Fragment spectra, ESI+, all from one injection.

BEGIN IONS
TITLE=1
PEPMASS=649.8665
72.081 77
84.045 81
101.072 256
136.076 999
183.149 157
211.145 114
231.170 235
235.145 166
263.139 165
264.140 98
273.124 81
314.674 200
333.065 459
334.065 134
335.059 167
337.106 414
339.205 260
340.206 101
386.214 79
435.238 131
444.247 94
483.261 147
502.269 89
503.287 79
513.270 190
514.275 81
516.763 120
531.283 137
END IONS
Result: Low-mass fragments fit 136.076 C8H10NO+, 101.072 C4H9N2O+, 72.081 C4H10N+. tR 4.4 min.

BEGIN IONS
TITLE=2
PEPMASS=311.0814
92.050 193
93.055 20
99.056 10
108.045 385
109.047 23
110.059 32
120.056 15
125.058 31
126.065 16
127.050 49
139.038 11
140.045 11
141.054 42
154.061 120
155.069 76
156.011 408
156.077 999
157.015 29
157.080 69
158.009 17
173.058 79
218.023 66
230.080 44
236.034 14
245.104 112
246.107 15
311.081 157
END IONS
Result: [M+H]+ of C12H14N4O4S, probably Sulfadimethoxine, COc1cc(NS(=O)(=O)c2ccc(N)cc2)nc(OC)n1. Estimated probability 0.79. tR 4.4 min.
Possible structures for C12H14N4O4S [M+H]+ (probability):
  Sulfadimethoxine, COc1cc(NS(=O)(=O)c2ccc(N)cc2)nc(OC)n1 79%
  sulphamoprine, COc1cc(OC)nc(NS(=O)(=O)c2ccc(N)cc2)n1 9%
  Sulfadoxine, COc1ncnc(NS(=O)(=O)c2ccc(N)cc2)c1OC 5%
  not listed 7%

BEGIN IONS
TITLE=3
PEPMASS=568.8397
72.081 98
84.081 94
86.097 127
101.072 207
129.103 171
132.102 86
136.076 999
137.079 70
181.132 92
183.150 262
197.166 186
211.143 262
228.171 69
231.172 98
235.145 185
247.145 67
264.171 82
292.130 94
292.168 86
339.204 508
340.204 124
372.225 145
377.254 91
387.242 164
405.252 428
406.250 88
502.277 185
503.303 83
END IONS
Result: Low-mass fragments fit 136.076 C8H10NO+, 129.103 C6H13N2O+, 101.072 C4H9N2O+, 86.097 C5H12N+, 72.081 C4H10N+. tR 4.4 min.

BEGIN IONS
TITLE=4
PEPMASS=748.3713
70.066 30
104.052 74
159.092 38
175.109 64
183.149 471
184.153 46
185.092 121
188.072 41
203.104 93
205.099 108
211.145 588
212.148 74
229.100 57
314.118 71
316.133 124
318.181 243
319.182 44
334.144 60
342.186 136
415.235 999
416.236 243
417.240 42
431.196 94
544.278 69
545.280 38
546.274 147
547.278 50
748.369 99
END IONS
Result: [M+H]+ of C35H53N7O9S; a weak lead is CSCCC(NC(=O)C(NC(=O)C(N)C(C)O)C(C)O)C(=O)N1CCCC1C(=O)NC(CC(C)C)C(=O)NC(Cc1c[nH]c2ccccc12)C(=O)O or something close to it. Estimated probability 0.56. tR 4.4 min.
Possible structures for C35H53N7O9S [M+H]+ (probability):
  CSCCC(NC(=O)C(NC(=O)C(N)C(C)O)C(C)O)C(=O)N1CCCC1C(=O)NC(CC(C)C)C(=O)NC(Cc1c[nH]c2ccccc12)C(=O)O 56%
  CCC(C)C(NC(=O)C1CCCN1C(=O)C(CCSC)NC(=O)C(NC(=O)C(N)C(C)O)C(C)O)C(=O)NC(Cc1c[nH]c2ccccc12)C(=O)O (in silico) 5%
  not listed 39%

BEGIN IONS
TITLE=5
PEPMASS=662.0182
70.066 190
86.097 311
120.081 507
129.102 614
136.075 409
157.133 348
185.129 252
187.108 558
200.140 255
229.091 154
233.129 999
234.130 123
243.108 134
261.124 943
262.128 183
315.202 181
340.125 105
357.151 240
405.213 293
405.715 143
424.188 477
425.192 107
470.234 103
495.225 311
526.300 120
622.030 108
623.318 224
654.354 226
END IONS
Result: Low-mass fragments fit 129.102 C6H13N2O+, 120.081 C8H10N+, 86.097 C5H12N+, 70.066 C4H8N+. tR 4.4 min.

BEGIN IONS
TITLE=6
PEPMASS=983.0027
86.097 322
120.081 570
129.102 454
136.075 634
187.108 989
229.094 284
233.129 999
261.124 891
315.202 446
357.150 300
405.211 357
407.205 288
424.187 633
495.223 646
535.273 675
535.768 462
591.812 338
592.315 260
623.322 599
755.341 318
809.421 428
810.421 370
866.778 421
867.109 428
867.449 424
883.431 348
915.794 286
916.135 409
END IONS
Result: Low-mass fragments fit 129.102 C6H13N2O+, 120.081 C8H10N+, 86.097 C5H12N+. tR 4.5 min.

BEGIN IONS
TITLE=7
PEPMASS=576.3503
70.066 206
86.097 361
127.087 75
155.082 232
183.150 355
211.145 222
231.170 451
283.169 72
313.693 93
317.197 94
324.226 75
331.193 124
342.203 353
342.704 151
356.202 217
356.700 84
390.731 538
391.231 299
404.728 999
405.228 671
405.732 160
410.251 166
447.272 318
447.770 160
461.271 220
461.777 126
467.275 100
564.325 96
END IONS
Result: Best ion formula, uncertain: C28H46N7O6+. This spectrum alone may not be enough to confirm it. Estimated probability 0.59. tR 4.5 min.

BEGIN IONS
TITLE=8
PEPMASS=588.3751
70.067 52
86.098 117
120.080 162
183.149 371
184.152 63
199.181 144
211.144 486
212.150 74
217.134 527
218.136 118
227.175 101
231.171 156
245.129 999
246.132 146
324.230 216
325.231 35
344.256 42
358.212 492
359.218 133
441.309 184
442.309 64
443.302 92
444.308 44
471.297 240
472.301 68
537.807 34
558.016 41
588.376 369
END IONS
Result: Peaks explained: 358.212 C20H28N3O3+, 245.129 C14H17N2O2+, 217.134 C13H17N2O+. [M+H]+ of C31H49N5O6; a weak lead is CCC(C)C(NC(=O)C1CCCN1C(=O)C(N)Cc1ccccc1)C(=O)NC(CC(C)C)C(=O)NC(C(=O)O)C(C)C or something close to it. Estimated probability 0.52. tR 4.6 min.
Possible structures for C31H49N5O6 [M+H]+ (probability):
  CCC(C)C(NC(=O)C(NC(=O)C1CCCN1C(=O)C(N)Cc1ccccc1)C(C)CC)C(=O)NC(C(=O)O)C(C)C 15%
  CCC(C)C(NC(=O)C1CCCN1C(=O)C(N)Cc1ccccc1)C(=O)NC(CC(C)C)C(=O)NC(C(=O)O)C(C)C 4%
  not listed 81%

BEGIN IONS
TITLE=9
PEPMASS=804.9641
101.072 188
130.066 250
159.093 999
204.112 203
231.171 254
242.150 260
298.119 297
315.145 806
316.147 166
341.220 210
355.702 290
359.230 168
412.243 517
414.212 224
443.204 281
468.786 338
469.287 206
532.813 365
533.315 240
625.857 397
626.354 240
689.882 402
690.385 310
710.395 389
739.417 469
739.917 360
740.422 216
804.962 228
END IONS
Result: Low-mass fragments fit 130.066 C9H8N+, 101.072 C4H9N2O+. tR 4.7 min.

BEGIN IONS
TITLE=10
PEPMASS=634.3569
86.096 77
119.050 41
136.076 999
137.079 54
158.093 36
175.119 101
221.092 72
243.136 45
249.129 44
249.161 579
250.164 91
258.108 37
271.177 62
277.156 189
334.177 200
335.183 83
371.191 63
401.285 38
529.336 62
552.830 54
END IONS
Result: Low-mass fragments fit 136.076 C8H10NO+, 86.096 C5H12N+. tR 4.7 min.

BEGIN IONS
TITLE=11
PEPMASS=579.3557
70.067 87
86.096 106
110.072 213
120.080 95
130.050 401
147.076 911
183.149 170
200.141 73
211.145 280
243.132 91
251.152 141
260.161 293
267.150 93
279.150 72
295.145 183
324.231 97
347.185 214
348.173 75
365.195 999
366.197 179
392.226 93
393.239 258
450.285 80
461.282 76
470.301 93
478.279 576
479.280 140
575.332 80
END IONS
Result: Low-mass fragments fit 147.076 C5H11N2O3+, 130.050 C5H8NO3+. tR 4.8 min.

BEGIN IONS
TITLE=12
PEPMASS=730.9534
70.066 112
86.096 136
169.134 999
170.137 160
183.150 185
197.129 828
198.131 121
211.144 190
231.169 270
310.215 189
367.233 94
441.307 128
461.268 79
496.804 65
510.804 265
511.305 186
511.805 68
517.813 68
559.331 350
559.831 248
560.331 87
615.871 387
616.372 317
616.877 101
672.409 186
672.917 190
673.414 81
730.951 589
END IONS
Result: Low-mass fragments fit 169.134 C9H17N2O+, 86.096 C5H12N+, 70.066 C4H8N+. tR 4.9 min.

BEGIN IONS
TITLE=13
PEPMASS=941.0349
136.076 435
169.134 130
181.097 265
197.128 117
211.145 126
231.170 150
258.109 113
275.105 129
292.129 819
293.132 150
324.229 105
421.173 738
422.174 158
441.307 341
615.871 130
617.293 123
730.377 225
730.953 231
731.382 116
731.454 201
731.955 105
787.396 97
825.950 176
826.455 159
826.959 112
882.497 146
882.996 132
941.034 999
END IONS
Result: Low-mass fragments fit 169.134 C9H17N2O+, 136.076 C8H10NO+. tR 4.9 min.

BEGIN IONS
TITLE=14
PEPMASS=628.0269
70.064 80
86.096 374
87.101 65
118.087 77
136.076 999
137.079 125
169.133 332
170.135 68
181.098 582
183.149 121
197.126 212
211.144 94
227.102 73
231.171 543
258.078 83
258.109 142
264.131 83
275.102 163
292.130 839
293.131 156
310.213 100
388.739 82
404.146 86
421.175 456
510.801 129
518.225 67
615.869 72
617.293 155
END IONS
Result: Low-mass fragments fit 136.076 C8H10NO+, 86.096 C5H12N+. tR 4.9 min.

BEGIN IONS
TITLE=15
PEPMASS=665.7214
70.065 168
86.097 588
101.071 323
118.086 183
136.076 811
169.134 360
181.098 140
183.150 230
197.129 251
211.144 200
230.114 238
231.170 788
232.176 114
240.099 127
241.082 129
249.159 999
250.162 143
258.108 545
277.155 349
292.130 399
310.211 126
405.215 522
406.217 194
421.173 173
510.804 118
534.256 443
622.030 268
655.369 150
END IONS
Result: Low-mass fragments fit 169.134 C9H17N2O+, 118.086 C5H12NO2+, 101.071 C4H9N2O+, 86.097 C5H12N+, 70.065 C4H8N+. tR 5.0 min.

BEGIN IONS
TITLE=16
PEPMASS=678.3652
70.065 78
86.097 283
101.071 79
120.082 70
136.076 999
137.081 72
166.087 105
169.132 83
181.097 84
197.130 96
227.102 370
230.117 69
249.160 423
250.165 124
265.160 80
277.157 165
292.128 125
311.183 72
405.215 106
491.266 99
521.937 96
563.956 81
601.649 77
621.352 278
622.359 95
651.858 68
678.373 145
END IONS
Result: Low-mass fragments fit 166.087 C9H12NO2+, 136.076 C8H10NO+, 101.071 C4H9N2O+, 86.097 C5H12N+, 70.065 C4H8N+. tR 5.0 min.

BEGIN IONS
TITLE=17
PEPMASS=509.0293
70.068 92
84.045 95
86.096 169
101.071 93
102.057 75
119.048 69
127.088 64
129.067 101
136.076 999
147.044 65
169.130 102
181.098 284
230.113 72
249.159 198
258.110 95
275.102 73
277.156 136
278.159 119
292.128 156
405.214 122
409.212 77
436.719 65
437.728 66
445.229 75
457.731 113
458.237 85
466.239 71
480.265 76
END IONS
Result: Low-mass fragments fit 136.076 C8H10NO+, 101.071 C4H9N2O+, 86.096 C5H12N+, 84.045 C4H6NO+. tR 5.0 min.

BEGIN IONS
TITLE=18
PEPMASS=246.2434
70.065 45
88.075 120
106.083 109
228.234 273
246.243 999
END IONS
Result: Ion formula C14H32NO2+; adduct and structure open. A better scan would help confirm this. tR 5.1 min.

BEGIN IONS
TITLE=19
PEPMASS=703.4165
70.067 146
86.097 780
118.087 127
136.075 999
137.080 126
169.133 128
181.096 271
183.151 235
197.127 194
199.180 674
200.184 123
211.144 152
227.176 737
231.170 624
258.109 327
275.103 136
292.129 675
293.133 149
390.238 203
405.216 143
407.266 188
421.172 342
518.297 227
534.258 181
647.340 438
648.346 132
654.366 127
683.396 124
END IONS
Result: Low-mass fragments fit 118.087 C5H12NO2+, 86.097 C5H12N+. tR 5.1 min.

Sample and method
Source given for the study: food metagenome
Mass spectrometer: maXis
Material: food
Method: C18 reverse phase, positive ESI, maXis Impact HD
Extract: ethanol-water
Project: GFOP - Food - Plate1-26;28
Repository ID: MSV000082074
